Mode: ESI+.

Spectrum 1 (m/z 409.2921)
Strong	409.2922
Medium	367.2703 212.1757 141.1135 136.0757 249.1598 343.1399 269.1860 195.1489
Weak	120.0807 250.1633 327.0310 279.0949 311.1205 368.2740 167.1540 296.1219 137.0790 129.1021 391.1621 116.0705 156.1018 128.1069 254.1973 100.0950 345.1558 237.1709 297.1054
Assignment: Composition C20H37N6O3+; not identified further. Likely class: Carboxylic acids and derivatives. RT 3.0 min.
Candidates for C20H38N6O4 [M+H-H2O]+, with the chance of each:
- leupeptin, CC(=O)NC(CC(C)C)C(=O)NC(CC(C)C)C(=O)NC(C=O)CCCNC(=N)N 0.29
- none of these 0.71
Peak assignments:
- 116.0705 C5H10NO2+
- 120.0807 C8H10N+
- 128.1069 C7H14NO+
- 129.1021 C6H13N2O+
- 136.0757 C8H10NO+
- 141.1135 C6H13N4+
- 156.1018 C8H14NO2+
- 167.1540 C10H19N2+
- 195.1489 C11H19N2O+
- 212.1757 C11H22N3O+
- 237.1709 C12H21N4O+
- 249.1598 C14H21N2O2+
- 254.1973 C12H24N5O+
- 269.1860 C14H25N2O3+
- 367.2703 C19H35N4O3+ (loss of CH2N2)
- 409.2922 precursor

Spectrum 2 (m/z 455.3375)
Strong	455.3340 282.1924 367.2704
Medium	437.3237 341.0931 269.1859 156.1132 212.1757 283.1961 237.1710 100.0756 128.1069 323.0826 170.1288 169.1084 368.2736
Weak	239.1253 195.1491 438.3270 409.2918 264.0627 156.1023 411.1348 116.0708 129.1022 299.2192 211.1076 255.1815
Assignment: By mass alone: 156.1023 C8H14NO2+, 116.0708 C5H10NO2+. No formula scored well. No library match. RT 3.0 min.

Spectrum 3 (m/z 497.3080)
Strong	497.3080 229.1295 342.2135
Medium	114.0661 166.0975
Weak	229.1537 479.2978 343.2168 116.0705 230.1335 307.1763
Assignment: C23H41N6O6+; most likely C23H40N6O6 as [M+H]+. No structure assigned. Likely class: Polypeptides. RT 3.0 min.
Peak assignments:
- 114.0661 C4H8N3O+
- 166.0975 C8H12N3O+
- 229.1295 C9H17N4O3+
- 307.1763 C15H23N4O3+
- 342.2135 C15H28N5O4+
- 479.2978 C23H39N6O5+ (loss of H2O)
- 497.3080 precursor

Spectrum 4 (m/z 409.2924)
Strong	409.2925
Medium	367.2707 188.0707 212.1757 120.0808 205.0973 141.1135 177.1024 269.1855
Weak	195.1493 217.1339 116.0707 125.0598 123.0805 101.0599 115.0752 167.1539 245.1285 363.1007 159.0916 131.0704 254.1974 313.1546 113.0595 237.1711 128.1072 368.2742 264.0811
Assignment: [M+H-H2O]+ of C20H38N6O4; a weak lead is leupeptin, CC(=O)NC(CC(C)C)C(=O)NC(CC(C)C)C(=O)NC(C=O)CCCNC(=N)N or something close to it. RT 3.3 min.
Candidates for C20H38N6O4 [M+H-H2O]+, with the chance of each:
- leupeptin, CC(=O)NC(CC(C)C)C(=O)NC(CC(C)C)C(=O)NC(C=O)CCCNC(=N)N 0.57
- none of these 0.43
Peak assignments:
- 101.0599 C5H9O2+
- 113.0595 C6H9O2+
- 115.0752 C6H11O2+
- 116.0707 C5H10NO2+
- 120.0808 C8H10N+
- 123.0805 C8H11O+
- 125.0598 C7H9O2+
- 128.1072 C7H14NO+
- 131.0704 C6H11O3+
- 141.1135 C6H13N4+
- 159.0916 C10H11N2+
- 167.1539 C10H19N2+
- 177.1024 C10H13N2O+
- 188.0707 C11H10NO2+
- 195.1493 C11H19N2O+
- 205.0973 C11H13N2O2+
- 212.1757 C11H22N3O+
- 217.1339 C13H17N2O+
- 237.1711 C12H21N4O+
- 254.1974 C12H24N5O+
- 269.1855 C14H25N2O3+
- 367.2707 C19H35N4O3+ (loss of CH2N2)
- 409.2925 precursor

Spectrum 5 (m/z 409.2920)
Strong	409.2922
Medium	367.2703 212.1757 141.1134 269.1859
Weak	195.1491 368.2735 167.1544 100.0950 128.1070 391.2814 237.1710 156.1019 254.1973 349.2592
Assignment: Composition C20H37N6O3+; not identified further. Likely class: Carboxylic acids and derivatives. RT 3.2 min.
Candidates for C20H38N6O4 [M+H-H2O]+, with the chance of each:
- leupeptin, CC(=O)NC(CC(C)C)C(=O)NC(CC(C)C)C(=O)NC(C=O)CCCNC(=N)N 0.29
- none of these 0.71
Peak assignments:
- 128.1070 C7H14NO+
- 141.1134 C6H13N4+
- 156.1019 C8H14NO2+
- 167.1544 C10H19N2+
- 195.1491 C11H19N2O+
- 212.1757 C11H22N3O+
- 237.1710 C12H21N4O+
- 254.1973 C12H24N5O+
- 269.1859 C14H25N2O3+
- 349.2592 C19H33N4O2+ (loss of CH4N2O)
- 367.2703 C19H35N4O3+ (loss of CH2N2)
- 391.2814 C20H35N6O2+ (loss of H2O)
- 409.2922 precursor

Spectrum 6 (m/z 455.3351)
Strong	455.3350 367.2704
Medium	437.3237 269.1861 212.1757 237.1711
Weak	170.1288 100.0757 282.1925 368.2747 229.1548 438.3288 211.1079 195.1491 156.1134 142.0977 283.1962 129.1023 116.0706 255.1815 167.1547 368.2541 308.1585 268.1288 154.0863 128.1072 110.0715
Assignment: Mass differences fit H2O to 437.3237. By mass alone: 167.1547 C10H19N2+, 129.1023 C6H13N2O+, 116.0706 C5H10NO2+, 100.0757 C5H10NO+. Candidate ion formulas, none certain: C25H44N4NaO2+ 0.10. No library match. RT 3.1 min.

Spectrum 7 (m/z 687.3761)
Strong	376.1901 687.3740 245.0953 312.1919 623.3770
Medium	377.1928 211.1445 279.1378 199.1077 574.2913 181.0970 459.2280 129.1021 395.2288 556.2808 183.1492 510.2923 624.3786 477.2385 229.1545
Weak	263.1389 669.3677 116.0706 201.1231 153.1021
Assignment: Candidate ion formulas, none certain: C39H51N4O7+ 0.11. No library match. RT 3.1 min.

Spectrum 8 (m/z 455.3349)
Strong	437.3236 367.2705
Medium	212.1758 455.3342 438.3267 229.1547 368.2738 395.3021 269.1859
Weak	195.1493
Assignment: Mass differences fit H2O to 437.3236. No formula scored well. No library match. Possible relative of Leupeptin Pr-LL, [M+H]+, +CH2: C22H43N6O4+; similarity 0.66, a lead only. RT 3.3 min.

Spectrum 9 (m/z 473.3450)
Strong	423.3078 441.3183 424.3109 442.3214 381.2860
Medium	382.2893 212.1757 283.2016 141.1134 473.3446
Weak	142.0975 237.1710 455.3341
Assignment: Mass differences fit CH4O to 441.3183. By mass alone: 141.1134 C6H13N4+. No formula scored well. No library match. RT 3.2 min.

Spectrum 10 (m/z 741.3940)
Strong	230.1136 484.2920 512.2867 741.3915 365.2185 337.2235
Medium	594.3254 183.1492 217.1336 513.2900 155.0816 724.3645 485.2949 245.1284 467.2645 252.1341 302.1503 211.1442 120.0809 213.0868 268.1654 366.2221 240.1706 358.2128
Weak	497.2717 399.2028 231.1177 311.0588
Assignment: [M+H]+ of C36H52N8O9; a weak lead is CCC(C)C(NC(=O)C1CCCN1C(=O)CNC(=O)C1CCCN1C(=O)C(N)Cc1ccccc1)C(=O)N1CCCC1C(=O)NC(CC(N)=O)C(=O)O or something close to it. RT 3.0 min.
Candidates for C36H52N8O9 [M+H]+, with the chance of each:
- CCC(C)C(NC(=O)C1CCCN1C(=O)CNC(=O)C1CCCN1C(=O)C(N)Cc1ccccc1)C(=O)N1CCCC1C(=O)NC(CC(N)=O)C(=O)O 0.55
- CC(C)CC(NC(=O)C1CCCN1C(=O)CNC(=O)C1CCCN1C(=O)C(N)Cc1ccccc1)C(=O)N1CCCC1C(=O)NC(CC(N)=O)C(=O)O (in silico) 0.03
- none of these 0.42
Peak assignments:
- 120.0809 C8H10N+
- 155.0816 C7H11N2O2+
- 183.1492 C10H19N2O+
- 211.1442 C11H19N2O2+
- 213.0868 C9H13N2O4+
- 217.1336 C13H17N2O+
- 240.1706 C12H22N3O2+
- 245.1284 C14H17N2O2+
- 252.1341 C12H18N3O3+
- 268.1654 C13H22N3O3+
- 302.1503 C16H20N3O3+
- 358.2128 C20H28N3O3+
- 497.2717 C22H37N6O7+
- 724.3645 C36H50N7O9+ (loss of NH3)
- 741.3915 precursor

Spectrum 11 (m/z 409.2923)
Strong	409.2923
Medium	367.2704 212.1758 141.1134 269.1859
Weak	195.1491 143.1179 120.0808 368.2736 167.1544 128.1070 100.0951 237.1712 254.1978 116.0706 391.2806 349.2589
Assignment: Composition C20H37N6O3+; not identified further. Likely class: Carboxylic acids and derivatives. RT 3.1 min.
Candidates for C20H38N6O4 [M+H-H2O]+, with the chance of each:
- leupeptin, CC(=O)NC(CC(C)C)C(=O)NC(CC(C)C)C(=O)NC(C=O)CCCNC(=N)N 0.29
- none of these 0.71
Peak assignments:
- 116.0706 C5H10NO2+
- 120.0808 C8H10N+
- 128.1070 C7H14NO+
- 141.1134 C6H13N4+
- 167.1544 C10H19N2+
- 195.1491 C11H19N2O+
- 212.1758 C11H22N3O+
- 237.1712 C12H21N4O+
- 254.1978 C12H24N5O+
- 269.1859 C14H25N2O3+
- 349.2589 C19H33N4O2+ (loss of CH4N2O)
- 367.2704 C19H35N4O3+ (loss of CH2N2)
- 391.2806 C20H35N6O2+ (loss of H2O)
- 409.2923 precursor

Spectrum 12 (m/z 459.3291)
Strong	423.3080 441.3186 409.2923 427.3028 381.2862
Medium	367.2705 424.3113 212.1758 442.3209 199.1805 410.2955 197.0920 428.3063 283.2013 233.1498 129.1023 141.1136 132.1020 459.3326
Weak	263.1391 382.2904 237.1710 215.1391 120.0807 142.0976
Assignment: Best ion formula, uncertain: C21H43N6O5+. Another ion of the same compound would help confirm this. RT 3.3 min.
Peak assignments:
- 120.0807 C8H10N+
- 129.1023 C6H13N2O+
- 132.1020 C6H14NO2+
- 141.1136 C6H13N4+
- 142.0976 C6H12N3O+
- 197.0920 C9H13N2O3+
- 199.1805 C11H23N2O+
- 212.1758 C11H22N3O+
- 215.1391 C10H19N2O3+
- 283.2013 C15H27N2O3+
- 367.2705 C19H35N4O3+ (loss of C2H8N2O2)
- 381.2862 C20H37N4O3+ (loss of CH6N2O2)
- 409.2923 C20H37N6O3+ (loss of CH6O2)
- 423.3080 C21H39N6O3+ (loss of 2 H2O)
- 427.3028 C20H39N6O4+ (loss of CH4O)
- 441.3186 C21H41N6O4+ (loss of H2O)
- 459.3326 precursor

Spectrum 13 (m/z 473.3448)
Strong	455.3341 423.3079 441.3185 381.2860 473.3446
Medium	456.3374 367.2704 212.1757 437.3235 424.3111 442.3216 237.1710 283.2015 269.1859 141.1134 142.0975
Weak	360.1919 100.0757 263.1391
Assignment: Mass differences fit H2O to 455.3341, CH4O to 441.3185, 2 H2O to 437.3235. By mass alone: 141.1134 C6H13N4+. Candidate ion formulas, none certain: C22H45N6O5+ 0.42. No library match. RT 3.1 min.

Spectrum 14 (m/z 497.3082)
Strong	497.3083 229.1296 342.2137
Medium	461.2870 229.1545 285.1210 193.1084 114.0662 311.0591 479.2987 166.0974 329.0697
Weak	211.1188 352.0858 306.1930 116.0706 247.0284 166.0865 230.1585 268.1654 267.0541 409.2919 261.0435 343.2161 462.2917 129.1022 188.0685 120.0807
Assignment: C23H41N6O6+; most likely C23H40N6O6 as [M+H]+. No structure assigned. A better scan would help confirm this. RT 3.1 min.
Peak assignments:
- 114.0662 C4H8N3O+
- 116.0706 C5H10NO2+
- 120.0807 C8H10N+
- 129.1022 C6H13N2O+
- 166.0865 C9H12NO2+
- 166.0974 C8H12N3O+
- 193.1084 C9H13N4O+
- 229.1296 C9H17N4O3+
- 229.1545 C11H21N2O3+
- 268.1654 C13H22N3O3+
- 285.1210 C13H19NO6+•
- 306.1930 C15H24N5O2+
- 342.2137 C15H28N5O4+
- 409.2919 C20H37N6O3+ (loss of C3H4O3)
- 461.2870 C23H37N6O4+ (loss of 2 H2O)
- 479.2987 C23H39N6O5+ (loss of H2O)
- 497.3083 precursor

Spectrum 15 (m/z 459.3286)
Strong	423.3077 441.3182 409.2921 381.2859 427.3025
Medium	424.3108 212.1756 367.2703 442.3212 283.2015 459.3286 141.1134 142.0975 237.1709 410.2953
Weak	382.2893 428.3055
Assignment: Best ion formula, uncertain: C21H43N6O5+. Another ion of the same compound would help confirm this. RT 3.0 min.
Peak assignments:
- 141.1134 C6H13N4+
- 142.0975 C6H12N3O+
- 212.1756 C11H22N3O+
- 283.2015 C15H27N2O3+
- 367.2703 C19H35N4O3+ (loss of C2H8N2O2)
- 381.2859 C20H37N4O3+ (loss of CH6N2O2)
- 409.2921 C20H37N6O3+ (loss of CH6O2)
- 423.3077 C21H39N6O3+ (loss of 2 H2O)
- 427.3025 C20H39N6O4+ (loss of CH4O)
- 441.3182 C21H41N6O4+ (loss of H2O)
- 459.3286 precursor

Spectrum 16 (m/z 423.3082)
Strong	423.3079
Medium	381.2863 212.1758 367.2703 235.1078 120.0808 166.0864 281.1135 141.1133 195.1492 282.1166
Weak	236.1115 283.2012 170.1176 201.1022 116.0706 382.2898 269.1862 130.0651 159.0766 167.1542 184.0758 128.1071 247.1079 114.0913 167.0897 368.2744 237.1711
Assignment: [M+H-H2O]+ of C21H40N6O4; a weak lead is Leupeptin Pr-LL, CCC(=O)NC(CC(C)C)C(=O)NC(CC(C)C)C(=O)NC(C=O)CCCNC(=N)N or something close to it. Another ion of the same compound would help confirm this. RT 3.3 min.
Peak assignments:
- 114.0913 C6H12NO+
- 116.0706 C5H10NO2+
- 120.0808 C8H10N+
- 128.1071 C7H14NO+
- 130.0651 C9H8N+
- 141.1133 C6H13N4+
- 159.0766 C6H11N2O3+
- 166.0864 C9H12NO2+
- 167.1542 C10H19N2+
- 170.1176 C9H16NO2+
- 184.0758 C12H10NO+
- 195.1492 C11H19N2O+
- 201.1022 C12H13N2O+
- 212.1758 C11H22N3O+
- 235.1078 C12H15N2O3+
- 237.1711 C12H21N4O+
- 269.1862 C14H25N2O3+
- 283.2012 C15H27N2O3+
- 367.2703 C19H35N4O3+ (loss of C2H4N2)
- 381.2863 C20H37N4O3+ (loss of CH2N2)
- 423.3079 precursor

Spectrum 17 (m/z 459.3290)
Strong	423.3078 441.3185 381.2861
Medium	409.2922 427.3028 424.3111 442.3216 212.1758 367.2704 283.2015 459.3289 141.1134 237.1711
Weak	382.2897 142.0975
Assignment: Best ion formula, uncertain: C21H43N6O5+. Another ion of the same compound would help confirm this. RT 3.2 min.
Peak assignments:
- 141.1134 C6H13N4+
- 142.0975 C6H12N3O+
- 212.1758 C11H22N3O+
- 237.1711 C12H21N4O+
- 283.2015 C15H27N2O3+
- 367.2704 C19H35N4O3+ (loss of C2H8N2O2)
- 381.2861 C20H37N4O3+ (loss of CH6N2O2)
- 409.2922 C20H37N6O3+ (loss of CH6O2)
- 423.3078 C21H39N6O3+ (loss of 2 H2O)
- 427.3028 C20H39N6O4+ (loss of CH4O)
- 441.3185 C21H41N6O4+ (loss of H2O)
- 459.3289 precursor

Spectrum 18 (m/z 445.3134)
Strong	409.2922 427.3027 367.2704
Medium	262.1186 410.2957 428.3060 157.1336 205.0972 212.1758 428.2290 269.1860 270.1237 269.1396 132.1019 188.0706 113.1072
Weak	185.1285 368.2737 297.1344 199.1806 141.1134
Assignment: Best ion formula, uncertain: C20H41N6O5+. Another ion of the same compound would help confirm this. RT 3.1 min.
Peak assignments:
- 113.1072 C6H13N2+
- 132.1019 C6H14NO2+
- 141.1134 C6H13N4+
- 157.1336 C8H17N2O+
- 185.1285 C9H17N2O2+
- 188.0706 C11H10NO2+
- 199.1806 C11H23N2O+
- 205.0972 C11H13N2O2+
- 212.1758 C11H22N3O+
- 269.1396 C14H21O5+
- 269.1860 C14H25N2O3+
- 367.2704 C19H35N4O3+ (loss of CH6N2O2)
- 409.2922 C20H37N6O3+ (loss of 2 H2O)
- 427.3027 C20H39N6O4+ (loss of H2O)

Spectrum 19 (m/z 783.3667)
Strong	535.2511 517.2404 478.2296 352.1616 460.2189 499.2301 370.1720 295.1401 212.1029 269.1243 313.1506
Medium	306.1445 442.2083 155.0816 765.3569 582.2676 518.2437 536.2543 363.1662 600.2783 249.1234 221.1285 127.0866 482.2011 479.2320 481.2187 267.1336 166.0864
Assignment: Mass differences fit H2O to 765.3569. By mass alone: 155.0816 C7H11N2O2+, 127.0866 C6H11N2O+. No formula scored well. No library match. RT 3.1 min.

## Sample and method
Species: Streptomyces sp.
Acquired on: Q Exactive
Preparation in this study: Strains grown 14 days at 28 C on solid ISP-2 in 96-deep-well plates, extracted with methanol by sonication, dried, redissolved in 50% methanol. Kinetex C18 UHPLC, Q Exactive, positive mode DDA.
Sample metadata: extract: methanol; time: 14 days; material: culture extract; method: C18 reversed phase, positive mode DDA, Q Exactive; medium: ISP-2 agar
Project: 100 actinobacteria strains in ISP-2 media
